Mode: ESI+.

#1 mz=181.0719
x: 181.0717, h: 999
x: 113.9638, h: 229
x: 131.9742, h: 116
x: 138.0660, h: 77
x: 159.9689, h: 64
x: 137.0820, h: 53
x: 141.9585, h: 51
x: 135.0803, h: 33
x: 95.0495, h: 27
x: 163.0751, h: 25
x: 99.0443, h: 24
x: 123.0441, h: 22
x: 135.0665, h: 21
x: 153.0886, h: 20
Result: Tentative composition C7H9N4O2+. Observed at 0.7 min.

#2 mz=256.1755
x: 89.0602, h: 999, id: C4H9O2+
x: 239.1487, h: 825, id: C10H23O6+
x: 140.0681, h: 735
x: 133.0860, h: 601, id: C6H13O3+
x: 240.1558, h: 107
x: 177.1126, h: 105, id: C8H17O4+
x: 215.0589, h: 95
x: 127.0730, h: 91
x: 151.0754, h: 88
x: 197.0451, h: 66
x: 165.0909, h: 66
x: 95.0504, h: 64
x: 195.1250, h: 62
x: 151.0980, h: 62
Result: Tentative composition C10H26NO6+. A better scan would help confirm this. Confidence 0.82. Observed at 0.8 min.
Chance of each structure for C10H22O6 [M+NH4]+: pentaethylene glycol, OCCOCCOCCOCCOCCO (14%); none of these (86%)

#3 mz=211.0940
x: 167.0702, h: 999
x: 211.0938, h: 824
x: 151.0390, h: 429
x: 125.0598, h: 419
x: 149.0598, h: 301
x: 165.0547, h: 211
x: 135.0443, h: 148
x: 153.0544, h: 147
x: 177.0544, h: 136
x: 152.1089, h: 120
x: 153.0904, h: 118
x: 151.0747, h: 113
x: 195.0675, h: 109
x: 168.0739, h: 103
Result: Tentative composition C9H16NaO4+. A better scan would help confirm this. Observed at 0.8 min.

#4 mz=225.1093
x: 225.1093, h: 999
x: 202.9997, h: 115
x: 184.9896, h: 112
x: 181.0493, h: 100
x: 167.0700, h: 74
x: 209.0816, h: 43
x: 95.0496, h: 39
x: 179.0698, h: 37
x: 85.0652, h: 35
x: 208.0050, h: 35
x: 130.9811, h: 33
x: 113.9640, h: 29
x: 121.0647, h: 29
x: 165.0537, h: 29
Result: Tentative composition C10H18NaO4+. A better scan would help confirm this. Observed at 0.7 min.

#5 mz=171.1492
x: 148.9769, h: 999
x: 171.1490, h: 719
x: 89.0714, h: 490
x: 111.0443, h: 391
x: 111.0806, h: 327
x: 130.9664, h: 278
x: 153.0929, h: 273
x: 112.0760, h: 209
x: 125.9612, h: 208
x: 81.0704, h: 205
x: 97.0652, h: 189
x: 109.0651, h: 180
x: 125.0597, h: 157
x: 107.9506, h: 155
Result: Tentative composition C9H19N2O+. Some main peaks are unassigned, so the spectrum may be mixed. Observed at 0.8 min.

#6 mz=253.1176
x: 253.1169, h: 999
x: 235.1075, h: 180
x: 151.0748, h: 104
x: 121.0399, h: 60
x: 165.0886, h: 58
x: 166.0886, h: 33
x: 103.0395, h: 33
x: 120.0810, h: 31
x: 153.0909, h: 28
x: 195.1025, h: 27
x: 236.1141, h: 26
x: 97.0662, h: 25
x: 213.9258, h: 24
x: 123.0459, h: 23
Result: Mass differences fit H2O to 235.1075. Ranked ion formulas (unconfirmed): C12H17N2O4+ (score 0.93, explains 53%). If right, neutral C12H16N2O4, [M+H]+. Under C12H17N2O4+: assigned ions: 235.1075 C12H15N2O3+, 195.1025 C11H15O3+, 153.0909 C9H13O2+, 151.0748 C9H11O2+, 121.0399 C6H5N2O+, 120.0810 C8H10N+, 103.0395 C4H7O3+. Observed at 0.8 min.

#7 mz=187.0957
x: 142.1226, h: 999
x: 141.0909, h: 588, id: C8H13O2+
x: 81.0704, h: 430, id: C6H9+
x: 187.0945, h: 367, id: C9H15O4+ precursor
x: 99.0808, h: 305, id: C6H11O+
x: 127.0755, h: 260, id: C7H11O2+
x: 109.0652, h: 259, id: C7H9O+
x: 123.0806, h: 244
x: 163.9401, h: 243
x: 169.0858, h: 212, id: C9H13O3+
x: 128.0706, h: 188
x: 181.9510, h: 175
x: 95.0859, h: 173, id: C7H11+
x: 126.0915, h: 166
Result: Ion C9H15O4+, likely [M+H]+ of C9H14O4; structure open. A better scan would help confirm this. Confidence 0.91. Observed at 0.7 min.

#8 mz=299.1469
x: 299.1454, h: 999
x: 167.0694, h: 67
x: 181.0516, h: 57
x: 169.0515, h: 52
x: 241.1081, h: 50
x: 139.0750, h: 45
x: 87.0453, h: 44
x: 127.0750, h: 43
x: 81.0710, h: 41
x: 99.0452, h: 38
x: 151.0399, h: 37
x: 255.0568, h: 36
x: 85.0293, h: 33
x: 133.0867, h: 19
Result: Tentative composition C13H24NaO6+. A better scan would help confirm this. Observed at 0.7 min.

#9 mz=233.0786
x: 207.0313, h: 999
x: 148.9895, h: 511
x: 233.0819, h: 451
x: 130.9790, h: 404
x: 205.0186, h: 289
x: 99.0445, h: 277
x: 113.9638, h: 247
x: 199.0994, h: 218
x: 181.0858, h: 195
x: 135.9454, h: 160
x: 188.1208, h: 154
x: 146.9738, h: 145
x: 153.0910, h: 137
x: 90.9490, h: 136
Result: Tentative composition C11H14NaO4+. A better scan would help confirm this. Some main peaks are unassigned, so the spectrum may be mixed. Observed at 0.7 min.

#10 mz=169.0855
x: 109.0650, h: 999, id: C7H9O+
x: 95.0496, h: 887, id: C6H7O+
x: 125.0598, h: 773, id: C7H9O2+
x: 81.0704, h: 699, id: C6H9+
x: 111.0443, h: 681, id: C6H7O2+
x: 123.0805, h: 669
x: 151.0407, h: 642
x: 83.0505, h: 639
x: 124.0758, h: 571
x: 141.0545, h: 550, id: C7H9O3+
x: 111.0807, h: 463, id: C7H11O+
x: 153.0909, h: 456
x: 141.0910, h: 372, id: C8H13O2+
x: 97.0662, h: 363
Result: Ion C9H13O3+, likely [M+H]+ of C9H12O3; structure open. Confidence 0.77. Observed at 0.6 min.

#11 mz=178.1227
x: 178.1225, h: 999, id: C11H16NO+ precursor
x: 119.0492, h: 418, id: C8H7O+
x: 97.0652, h: 395, id: C6H9O+
x: 141.0909, h: 245
x: 91.0546, h: 156, id: C7H7+
x: 142.0944, h: 118
x: 98.0684, h: 110
x: 147.0439, h: 105
x: 132.0807, h: 94, id: C9H10N+
x: 81.0703, h: 75, id: C6H9+
x: 155.9747, h: 71
x: 137.0595, h: 66
x: 174.9874, h: 65
x: 152.0706, h: 58
Result: Tentative composition C11H16NO+. Confidence 0.81. Observed at 0.6 min.

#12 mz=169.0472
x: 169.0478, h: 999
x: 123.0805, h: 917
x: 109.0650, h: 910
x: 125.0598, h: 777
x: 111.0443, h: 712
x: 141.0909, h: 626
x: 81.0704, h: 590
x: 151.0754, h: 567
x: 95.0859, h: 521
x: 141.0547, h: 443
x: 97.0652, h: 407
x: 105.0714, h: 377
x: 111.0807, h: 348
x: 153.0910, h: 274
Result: Tentative composition C6H10NaO4+. A better scan would help confirm this. Some main peaks are unassigned, so the spectrum may be mixed. Observed at 0.8 min.

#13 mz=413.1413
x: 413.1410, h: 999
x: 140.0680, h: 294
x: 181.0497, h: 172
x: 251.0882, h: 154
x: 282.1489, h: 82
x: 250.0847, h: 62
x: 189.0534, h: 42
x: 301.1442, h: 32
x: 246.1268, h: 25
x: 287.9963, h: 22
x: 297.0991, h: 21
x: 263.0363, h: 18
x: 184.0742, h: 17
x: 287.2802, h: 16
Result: Ion formula C17H26NaO10+; adduct and structure open. A better scan would help confirm this. Observed at 0.8 min.

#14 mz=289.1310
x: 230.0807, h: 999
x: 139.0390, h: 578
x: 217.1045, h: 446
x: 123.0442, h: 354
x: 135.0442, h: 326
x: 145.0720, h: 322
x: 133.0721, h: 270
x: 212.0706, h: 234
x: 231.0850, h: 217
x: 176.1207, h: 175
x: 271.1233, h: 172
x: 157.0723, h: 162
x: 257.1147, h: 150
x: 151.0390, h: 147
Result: Fragments with one fitting formula: 139.0390 C7H7O3+, 123.0442 C7H7O2+. Observed at 0.7 min.

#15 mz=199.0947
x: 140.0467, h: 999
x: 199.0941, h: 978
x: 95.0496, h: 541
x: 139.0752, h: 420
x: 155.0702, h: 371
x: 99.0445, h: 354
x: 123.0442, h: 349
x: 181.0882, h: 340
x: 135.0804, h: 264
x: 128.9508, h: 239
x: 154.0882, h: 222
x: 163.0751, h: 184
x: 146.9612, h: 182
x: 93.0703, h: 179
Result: Fragments with one fitting formula: 123.0442 C7H7O2+. Observed at 0.7 min.

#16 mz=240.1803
x: 195.1226, h: 999, id: C8H19O5+
x: 89.0602, h: 438, id: C4H9O2+
x: 133.0859, h: 280
x: 196.1259, h: 119
x: 177.1120, h: 66, id: C8H17O4+
x: 151.0965, h: 49, id: C6H15O4+ (*OCCOCCOCCO)
x: 107.0705, h: 45, id: C4H11O3+ (*OCCOCCO)
x: 90.0635, h: 22
Result: Likely 3,6,9,12-Tetraoxatetradecan-1-ol, CCOCCOCCOCCOCCO (C10H22O5, [M+NH4]+). Class: Organooxygen compounds. Confidence 0.73. Observed at 0.6 min.
Chance of each structure for C10H22O5 [M+NH4]+: 3,6,9,12-Tetraoxatetradecan-1-ol, CCOCCOCCOCCOCCO (73%); none of these (27%)

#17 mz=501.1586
x: 501.1577, h: 999, id: C20H30NaO13+ precursor
x: 317.0841, h: 215, id: C11H18NaO9+
x: 137.0598, h: 68, id: C8H9O2+
x: 140.0680, h: 60
x: 206.0578, h: 42, id: C11H10O4+•
x: 369.1221, h: 37
x: 207.0645, h: 16, id: C11H11O4+
x: 318.0906, h: 13
x: 181.0504, h: 11, id: C9H9O4+
x: 267.1319, h: 10
x: 94.0654, h: 8
Result: [M+Na]+ of C20H30O13; a weak lead is COc1cc(OC)c(OC2OC(COC3OCC(O)(CO)C3O)C(O)C(O)C2O)c(OC)c1 or something close to it. Class: Organooxygen compounds. Confidence 0.51. Observed at 0.7 min.

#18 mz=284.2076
x: 239.1489, h: 999, id: C10H23O6+
x: 89.0602, h: 618, id: C4H9O2+
x: 133.0859, h: 541, id: C6H13O3+
x: 152.0566, h: 273
x: 242.9954, h: 252
x: 116.0708, h: 248
x: 267.1380, h: 196
x: 261.0089, h: 184
x: 199.0082, h: 180
x: 240.1562, h: 173
x: 200.9878, h: 148
x: 121.0414, h: 136
x: 139.0745, h: 110, id: C8H11O2+
x: 218.9969, h: 88
Result: Ion formula C12H30NO6+; adduct and structure open. Class: Organooxygen compounds. A better scan would help confirm this. Confidence 0.93. Observed at 0.7 min.

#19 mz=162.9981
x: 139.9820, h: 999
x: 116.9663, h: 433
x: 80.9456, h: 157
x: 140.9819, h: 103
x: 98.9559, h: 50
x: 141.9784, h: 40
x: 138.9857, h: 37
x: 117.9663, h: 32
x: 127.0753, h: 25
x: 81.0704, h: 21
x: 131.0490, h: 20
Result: Reads as inorganic or metal-containing ion. Confidence 0.80. Observed at 0.7 min.

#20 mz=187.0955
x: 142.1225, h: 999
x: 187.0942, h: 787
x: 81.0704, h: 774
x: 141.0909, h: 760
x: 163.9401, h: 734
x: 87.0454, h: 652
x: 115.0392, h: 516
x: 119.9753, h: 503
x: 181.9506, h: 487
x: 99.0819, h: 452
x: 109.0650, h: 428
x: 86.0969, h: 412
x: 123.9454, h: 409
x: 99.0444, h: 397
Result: Mass differences fit CH2O2 to 141.0909. Fragments with one fitting formula: 115.0392 C5H7O3+, 109.0650 C7H9O+, 99.0444 C5H7O2+, 81.0704 C6H9+. Observed at 0.6 min.

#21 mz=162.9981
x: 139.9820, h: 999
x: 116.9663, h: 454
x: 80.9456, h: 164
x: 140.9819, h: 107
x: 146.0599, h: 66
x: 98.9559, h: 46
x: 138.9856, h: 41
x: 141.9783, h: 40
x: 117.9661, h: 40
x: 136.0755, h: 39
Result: Reads as inorganic or metal-containing ion. Confidence 0.80. Observed at 0.8 min.

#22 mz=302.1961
x: 302.1959, h: 999, id: C15H28NO5+ precursor
x: 151.0388, h: 519, id: C8H7O3+
x: 202.1072, h: 507, id: C9H16NO4+
x: 102.0917, h: 407, id: C5H12NO+
x: 116.0708, h: 212, id: C5H10NO2+
x: 123.0441, h: 182, id: C7H7O2+
x: 162.0759, h: 155, id: C6H12NO4+
x: 123.1171, h: 146, id: C9H15+
x: 279.0208, h: 124
x: 145.0492, h: 99, id: C6H9O4+
x: 137.0597, h: 91, id: C8H9O2+
x: 147.0460, h: 90
x: 165.0544, h: 87, id: C9H9O3+
x: 86.0969, h: 81, id: C5H12N+
Result: Tentative composition C15H28NO5+. Confidence 0.63. Observed at 0.6 min.
Chance of each structure for C15H27NO5 [M+H]+: CC1(C)CC(O)CC(C)(C)N1C(CCCC(=O)O)C(=O)O (in silico) (15%); none of these (85%)

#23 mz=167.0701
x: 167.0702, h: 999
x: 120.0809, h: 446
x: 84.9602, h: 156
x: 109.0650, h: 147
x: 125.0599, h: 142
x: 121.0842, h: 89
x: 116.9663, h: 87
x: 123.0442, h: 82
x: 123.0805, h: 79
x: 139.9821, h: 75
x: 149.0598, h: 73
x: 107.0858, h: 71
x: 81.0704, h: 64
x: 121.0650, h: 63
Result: Mass differences fit H2O to 149.0598, C2H2O to 125.0599, CH2O2 to 121.0650, C3H2O3 to 81.0704. Fragments with one fitting formula: 125.0599 C7H9O2+, 123.0442 C7H7O2+, 121.0650 C8H9O+, 109.0650 C7H9O+, 107.0858 C8H11+, 81.0704 C6H9+. Observed at 0.8 min.

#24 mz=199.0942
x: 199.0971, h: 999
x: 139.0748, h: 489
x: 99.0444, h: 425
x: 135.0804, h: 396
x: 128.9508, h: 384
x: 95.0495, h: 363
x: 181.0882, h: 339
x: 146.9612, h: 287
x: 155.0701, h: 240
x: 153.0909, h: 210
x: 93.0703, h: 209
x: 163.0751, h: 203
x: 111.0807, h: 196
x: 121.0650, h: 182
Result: No confident match or formula. Observed at 0.6 min.

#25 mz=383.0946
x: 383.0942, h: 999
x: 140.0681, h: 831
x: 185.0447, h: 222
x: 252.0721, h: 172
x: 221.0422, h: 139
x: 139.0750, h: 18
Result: Ion formula C15H20NaO10+; adduct and structure open. Observed at 0.8 min.

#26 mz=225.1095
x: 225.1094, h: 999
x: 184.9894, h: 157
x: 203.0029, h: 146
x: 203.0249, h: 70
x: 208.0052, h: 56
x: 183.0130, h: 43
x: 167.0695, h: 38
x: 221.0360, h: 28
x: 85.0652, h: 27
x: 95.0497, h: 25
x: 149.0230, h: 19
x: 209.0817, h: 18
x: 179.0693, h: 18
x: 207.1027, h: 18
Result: Tentative composition C10H18NaO4+. A better scan would help confirm this. Observed at 0.8 min.

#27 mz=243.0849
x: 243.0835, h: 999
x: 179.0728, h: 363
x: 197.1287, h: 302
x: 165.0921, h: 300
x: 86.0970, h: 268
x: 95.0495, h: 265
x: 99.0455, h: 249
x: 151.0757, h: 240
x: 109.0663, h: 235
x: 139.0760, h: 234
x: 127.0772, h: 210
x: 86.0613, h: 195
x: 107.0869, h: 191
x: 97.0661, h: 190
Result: Fragments with one fitting formula: 95.0495 C6H7O+. Observed at 0.7 min.

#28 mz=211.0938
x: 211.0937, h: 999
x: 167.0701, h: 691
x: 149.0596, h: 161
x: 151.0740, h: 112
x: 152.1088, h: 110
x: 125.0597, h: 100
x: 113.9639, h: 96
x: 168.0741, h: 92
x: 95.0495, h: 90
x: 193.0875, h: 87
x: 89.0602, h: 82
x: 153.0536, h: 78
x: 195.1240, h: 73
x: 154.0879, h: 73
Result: Mass differences fit C2H4O2 to 151.0740. Fragments with one fitting formula: 89.0602 C4H9O2+. Observed at 0.7 min.

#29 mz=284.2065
x: 239.1486, h: 999, id: C10H23O6+
x: 89.0602, h: 535, id: C4H9O2+
x: 133.0859, h: 495, id: C6H13O3+
x: 240.1521, h: 134
x: 177.1121, h: 92
x: 151.0964, h: 51, id: C6H15O4+
x: 195.1226, h: 43, id: C8H19O5+
x: 134.0892, h: 39
x: 90.0634, h: 26
x: 284.2088, h: 20, id: C12H30NO6+ precursor
Result: [M+NH4]+ of C12H26O6; best candidate, uncertain: 3,6,9,12,15-Pentaoxaheptadecan-1-ol, CCOCCOCCOCCOCCOCCO. Class: Organooxygen compounds. Confidence 0.55. Observed at 0.8 min.
Chance of each structure for C12H26O6 [M+NH4]+: 3,6,9,12,15-Pentaoxaheptadecan-1-ol, CCOCCOCCOCCOCCOCCO (55%); none of these (45%)

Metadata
Listed for the study as a whole: Homo sapiens, environmental samples
Acquired on: Orbitrap (Q-Exactive)
Study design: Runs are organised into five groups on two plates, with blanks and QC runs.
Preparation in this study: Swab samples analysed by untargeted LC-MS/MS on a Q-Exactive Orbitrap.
Material: swab
